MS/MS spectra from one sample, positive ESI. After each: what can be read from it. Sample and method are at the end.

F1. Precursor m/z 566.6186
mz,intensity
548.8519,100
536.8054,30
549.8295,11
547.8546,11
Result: Likely inorganic or metal-containing ion. tR 4087 s.

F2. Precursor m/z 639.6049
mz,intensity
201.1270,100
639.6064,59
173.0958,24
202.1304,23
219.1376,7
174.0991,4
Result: Tentative formulas, best first: C44H79O2+ (76% of fragment height). If right, neutral C44H78O2, [M+H]+. If C44H79O2+: fragments: 219.1376 C14H19O2+, 201.1270 C14H17O+, 173.0958 C12H13O+. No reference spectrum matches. tR 4087 s.

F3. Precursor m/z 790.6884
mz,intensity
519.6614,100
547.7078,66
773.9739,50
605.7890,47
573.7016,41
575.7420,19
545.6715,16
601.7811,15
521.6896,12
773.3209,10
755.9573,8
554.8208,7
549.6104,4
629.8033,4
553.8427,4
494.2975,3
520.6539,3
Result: The ion is C49H92NO6+. A better scan would help confirm this. Much of the strong signal is not assigned to this ion. tR 4089 s.

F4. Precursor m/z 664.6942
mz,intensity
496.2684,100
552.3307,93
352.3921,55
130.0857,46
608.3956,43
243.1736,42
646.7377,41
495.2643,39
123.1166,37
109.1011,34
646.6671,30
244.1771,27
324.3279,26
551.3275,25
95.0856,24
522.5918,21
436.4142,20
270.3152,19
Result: Best ion formula, uncertain: C44H90NO2+. tR 4090 s.

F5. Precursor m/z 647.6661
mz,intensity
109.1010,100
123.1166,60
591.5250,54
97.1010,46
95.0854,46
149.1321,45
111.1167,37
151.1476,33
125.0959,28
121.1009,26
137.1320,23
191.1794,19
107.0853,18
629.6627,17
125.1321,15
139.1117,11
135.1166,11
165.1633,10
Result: Ion C44H87O2+, likely [M+H]+ of C44H86O2; structure open. tR 4090 s.
Peaks: 191.1794 C14H23+ | 165.1633 C12H21+ | 151.1476 C11H19+ | 149.1321 C11H17+ | 139.1117 C9H15O+ | 137.1320 C10H17+ | 135.1166 C10H15+ | 125.1321 C9H17+ | 125.0959 C8H13O+ | 123.1166 C9H15+ | 121.1009 C9H13+ | 111.1167 C8H15+ | 109.1010 C8H13+ | 107.0853 C8H11+ | 97.1010 C7H13+ | 95.0854 C7H11+

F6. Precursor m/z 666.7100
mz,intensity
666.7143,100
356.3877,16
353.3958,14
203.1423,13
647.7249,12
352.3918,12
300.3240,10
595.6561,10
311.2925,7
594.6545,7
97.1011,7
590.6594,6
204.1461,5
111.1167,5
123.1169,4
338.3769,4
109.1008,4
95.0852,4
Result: Best ion formula, uncertain: C44H92NO2+. tR 4098 s.
Peaks: 666.7143 C44H92NO2+ (precursor) | 594.6545 C40H84NO+ (loss of C4H8O) | 590.6594 C41H84N+ (loss of C3H8O2) | 356.3877 C23H50NO+ | 352.3918 C24H50N+ | 338.3769 C23H48N+ | 311.2925 C20H39O2+ | 300.3240 C19H42NO+ | 123.1169 C9H15+ | 111.1167 C8H15+ | 109.1008 C8H13+ | 97.1011 C7H13+ | 95.0852 C7H11+

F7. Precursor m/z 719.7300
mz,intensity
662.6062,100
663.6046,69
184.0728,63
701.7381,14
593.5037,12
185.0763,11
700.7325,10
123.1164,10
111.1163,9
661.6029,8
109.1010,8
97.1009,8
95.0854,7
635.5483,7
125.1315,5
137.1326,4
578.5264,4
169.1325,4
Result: Small ions: 125.1315 C9H17+, 123.1164 C9H15+, 111.1163 C8H15+, 109.1010 C8H13+, 97.1009 C7H13+, 95.0854 C7H11+. Formula: undetermined. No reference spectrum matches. tR 4102 s.

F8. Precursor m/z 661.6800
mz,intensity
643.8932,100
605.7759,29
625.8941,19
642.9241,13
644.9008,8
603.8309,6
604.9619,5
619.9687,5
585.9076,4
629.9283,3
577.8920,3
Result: Likely inorganic or metal-containing ion. tR 4104 s.

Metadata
Organism: Homo sapiens
Instrument: LTQ Orbitrap Velos
Study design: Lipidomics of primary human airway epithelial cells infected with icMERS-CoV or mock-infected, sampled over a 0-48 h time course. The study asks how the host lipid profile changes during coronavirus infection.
Time: 12 h
Treatment: mock infection
Method: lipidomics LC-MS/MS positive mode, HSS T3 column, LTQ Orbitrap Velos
Material: primary human airway epithelial cells
Project: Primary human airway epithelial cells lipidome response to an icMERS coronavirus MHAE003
